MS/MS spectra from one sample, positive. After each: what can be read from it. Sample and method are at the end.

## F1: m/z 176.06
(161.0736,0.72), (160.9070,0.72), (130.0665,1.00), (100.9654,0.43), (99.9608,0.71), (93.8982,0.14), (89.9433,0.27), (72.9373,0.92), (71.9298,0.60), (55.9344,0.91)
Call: Reads as inorganic or metal-containing ion. This scan alone may not settle the call. Estimated probability 0.78. RT = 7.2 min

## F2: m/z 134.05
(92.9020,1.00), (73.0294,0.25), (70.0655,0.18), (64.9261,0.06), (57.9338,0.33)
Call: Reads as inorganic or metal-containing ion. This scan alone may not settle the call. Estimated probability 0.78. RT = 7.2 min

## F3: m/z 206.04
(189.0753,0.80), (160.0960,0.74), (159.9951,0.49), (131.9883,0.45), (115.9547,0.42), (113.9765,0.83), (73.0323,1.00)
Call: Reads as inorganic or metal-containing ion. This scan alone may not settle the call. Estimated probability 0.78. RT = 7.2 min

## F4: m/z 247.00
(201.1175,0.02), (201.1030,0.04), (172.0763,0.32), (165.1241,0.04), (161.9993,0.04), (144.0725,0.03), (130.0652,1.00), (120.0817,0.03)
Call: Reads as inorganic or metal-containing ion. This scan alone may not settle the call. Estimated probability 0.78. RT = 7.2 min

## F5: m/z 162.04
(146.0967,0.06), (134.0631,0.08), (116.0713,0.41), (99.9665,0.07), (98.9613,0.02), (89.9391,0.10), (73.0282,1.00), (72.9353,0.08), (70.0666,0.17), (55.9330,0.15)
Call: Fragments with one fitting formula: 73.0282 C3H5O2+. Formula: undetermined. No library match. RT = 7.2 min

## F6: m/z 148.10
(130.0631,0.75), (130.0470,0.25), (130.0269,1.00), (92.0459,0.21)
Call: Reads as inorganic or metal-containing ion. This scan alone may not settle the call. Estimated probability 0.78. RT = 7.2 min

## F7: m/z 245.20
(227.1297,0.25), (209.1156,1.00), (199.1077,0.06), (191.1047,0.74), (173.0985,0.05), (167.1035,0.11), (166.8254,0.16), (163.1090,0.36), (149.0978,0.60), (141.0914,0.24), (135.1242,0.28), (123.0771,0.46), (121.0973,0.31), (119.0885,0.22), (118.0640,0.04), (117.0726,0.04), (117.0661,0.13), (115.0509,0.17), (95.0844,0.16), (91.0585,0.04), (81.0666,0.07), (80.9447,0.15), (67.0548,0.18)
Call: Reads as inorganic or metal-containing ion. This scan alone may not settle the call. Estimated probability 0.78. RT = 7.2 min

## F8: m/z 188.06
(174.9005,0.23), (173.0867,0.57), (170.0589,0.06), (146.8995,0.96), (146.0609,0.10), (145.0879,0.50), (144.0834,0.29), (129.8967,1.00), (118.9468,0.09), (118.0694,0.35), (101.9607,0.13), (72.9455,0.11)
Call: Reads as inorganic or metal-containing ion. This scan alone may not settle the call. Estimated probability 0.78. RT = 7.2 min

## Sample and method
Organism or sample type: Mus musculus
Instrument: ABI Sciex 5600 TripleTOF
Preparation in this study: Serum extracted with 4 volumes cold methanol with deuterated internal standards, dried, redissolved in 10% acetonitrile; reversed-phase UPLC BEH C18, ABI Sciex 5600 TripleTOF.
Sample: treatment: none (chow diet); material: serum; genotype: Ahr heterozygous (Ahr+/-); chromatography: Reversed phase; ACQUITY UPLC BEH C18 (100 x 2.1mm,1.7um)
Data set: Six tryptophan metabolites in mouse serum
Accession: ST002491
